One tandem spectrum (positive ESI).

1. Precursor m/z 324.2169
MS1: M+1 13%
149.0237	100	C8H5O3+
216.7842	14
205.0866	8
216.7643	6
Best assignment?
[M+NH4]+ of C18H26O4; probably Dipentyl phthalate, CCCCCOC(=O)c1ccccc1C(=O)OCCCCC or a near isomer. Likely class: Benzene and substituted derivatives. Retention time: 533 s. CE 30.

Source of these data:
Organism or sample type: Arabidopsis thaliana
Acquired on: Thermo Q Exactive HF hybrid Orbitrap
Material: plant tissue
Method: lipidomics, CSH C18, positive mode
Title: Arabidopsis Nit1 knockout metabolomics
Repository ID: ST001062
